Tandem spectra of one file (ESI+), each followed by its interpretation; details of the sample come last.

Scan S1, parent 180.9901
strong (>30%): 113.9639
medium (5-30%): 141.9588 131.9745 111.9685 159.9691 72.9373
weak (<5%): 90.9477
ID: Reads as inorganic or metal-containing ion. Confidence 0.80. Elutes at 8.5 min.

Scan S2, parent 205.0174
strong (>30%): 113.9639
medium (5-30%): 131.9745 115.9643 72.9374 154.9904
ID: Reads as inorganic or metal-containing ion. Confidence 0.80. Elutes at 8.4 min.

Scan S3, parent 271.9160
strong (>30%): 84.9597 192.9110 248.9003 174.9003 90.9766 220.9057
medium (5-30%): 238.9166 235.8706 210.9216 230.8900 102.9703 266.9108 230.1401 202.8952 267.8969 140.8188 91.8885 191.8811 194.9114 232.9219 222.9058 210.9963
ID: Reads as inorganic or metal-containing ion. Confidence 0.80. Elutes at 8.4 min.

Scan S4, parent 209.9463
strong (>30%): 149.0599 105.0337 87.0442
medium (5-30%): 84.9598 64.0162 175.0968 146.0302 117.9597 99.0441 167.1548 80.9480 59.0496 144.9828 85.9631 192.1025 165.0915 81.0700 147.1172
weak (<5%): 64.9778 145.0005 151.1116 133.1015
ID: Reads as inorganic or metal-containing ion. A better scan would help confirm this. Confidence 0.78. Elutes at 8.5 min.

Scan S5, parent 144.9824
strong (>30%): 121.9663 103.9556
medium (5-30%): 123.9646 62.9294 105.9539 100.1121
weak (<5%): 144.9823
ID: Reads as inorganic or metal-containing ion. Confidence 0.80. Elutes at 8.4 min.

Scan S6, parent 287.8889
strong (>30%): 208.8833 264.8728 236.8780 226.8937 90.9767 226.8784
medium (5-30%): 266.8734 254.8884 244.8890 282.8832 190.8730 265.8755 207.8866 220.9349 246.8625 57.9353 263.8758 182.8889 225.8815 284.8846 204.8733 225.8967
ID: Reads as inorganic or metal-containing ion. Confidence 0.80. Elutes at 8.4 min.

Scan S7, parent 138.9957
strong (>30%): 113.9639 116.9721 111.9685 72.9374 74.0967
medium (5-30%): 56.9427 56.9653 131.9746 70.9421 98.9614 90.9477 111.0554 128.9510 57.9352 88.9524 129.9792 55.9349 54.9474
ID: Reads as inorganic or metal-containing ion. Confidence 0.80. Elutes at 8.4 min.

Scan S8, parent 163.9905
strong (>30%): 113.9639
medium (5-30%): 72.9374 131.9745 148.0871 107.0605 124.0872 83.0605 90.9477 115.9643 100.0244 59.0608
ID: Reads as inorganic or metal-containing ion. Confidence 0.80. Elutes at 8.4 min.

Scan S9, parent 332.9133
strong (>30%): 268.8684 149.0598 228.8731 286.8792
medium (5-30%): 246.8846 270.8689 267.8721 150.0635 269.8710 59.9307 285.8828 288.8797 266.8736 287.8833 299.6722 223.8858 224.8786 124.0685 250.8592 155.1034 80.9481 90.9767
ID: Reads as inorganic or metal-containing ion. Confidence 0.80. Elutes at 8.4 min.

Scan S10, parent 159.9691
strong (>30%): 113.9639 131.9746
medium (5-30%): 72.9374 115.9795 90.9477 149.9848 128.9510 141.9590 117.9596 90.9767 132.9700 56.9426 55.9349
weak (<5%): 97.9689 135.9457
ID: Reads as inorganic or metal-containing ion. Confidence 0.80. Elutes at 8.4 min.

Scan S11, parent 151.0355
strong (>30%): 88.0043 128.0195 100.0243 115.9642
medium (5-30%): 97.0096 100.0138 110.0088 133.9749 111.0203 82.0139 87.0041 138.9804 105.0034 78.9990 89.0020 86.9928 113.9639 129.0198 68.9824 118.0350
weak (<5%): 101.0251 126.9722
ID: Likely magnesium adduct ion: MgC5H7N2O2+. A better scan would help confirm this. Confidence 0.77. Elutes at 8.4 min.

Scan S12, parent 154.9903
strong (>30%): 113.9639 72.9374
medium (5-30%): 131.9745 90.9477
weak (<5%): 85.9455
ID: Reads as inorganic or metal-containing ion. Confidence 0.80. Elutes at 8.4 min.

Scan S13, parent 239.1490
strong (>30%): 89.0598 [C4H9O2+ (loss of C6H14O4)] 90.9766 133.0862 [C6H13O3+ (loss of C4H10O3)] 73.0287 [C3H5O2+ (loss of C7H18O4)]
medium (5-30%): 105.0337 [C7H5O+ (loss of C3H18O5)] 163.0755 216.9510 59.0496 [C3H7O+ (loss of C7H16O5)] 84.9598 195.1232 [C8H19O5+ (loss of C2H4O)] 126.9724 87.0442 [C4H7O2+ (loss of C6H16O4)] 57.0704 [C4H9+ (loss of C6H14O6)] 234.9607 157.9741 90.0631 172.9779 215.9368 223.1182 [C9H19O6+ (loss of CH4)] 174.9765 100.1120 143.1904
ID: Likely formula C10H22O6 ([M+H]+, ion C10H23O6+). Confidence 0.83. Elutes at 8.4 min.
Chance of each structure for C10H22O6 [M+H]+: pentaethylene glycol, OCCOCCOCCOCCOCCO: 0.43 | not listed: 0.57

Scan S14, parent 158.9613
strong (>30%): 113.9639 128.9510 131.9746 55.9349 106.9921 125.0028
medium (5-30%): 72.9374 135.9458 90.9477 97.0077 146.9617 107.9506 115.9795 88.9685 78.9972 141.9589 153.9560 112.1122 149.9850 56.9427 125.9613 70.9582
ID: Reads as inorganic or metal-containing ion. Confidence 0.80. Elutes at 8.5 min.

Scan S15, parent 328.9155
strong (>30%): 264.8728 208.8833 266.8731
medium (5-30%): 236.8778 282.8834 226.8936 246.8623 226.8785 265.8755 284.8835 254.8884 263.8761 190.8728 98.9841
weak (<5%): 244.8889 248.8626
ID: Reads as inorganic or metal-containing ion. Confidence 0.80. Elutes at 8.4 min.

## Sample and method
Organism: Homo sapiens
Mass spectrometer: Q Exactive
Study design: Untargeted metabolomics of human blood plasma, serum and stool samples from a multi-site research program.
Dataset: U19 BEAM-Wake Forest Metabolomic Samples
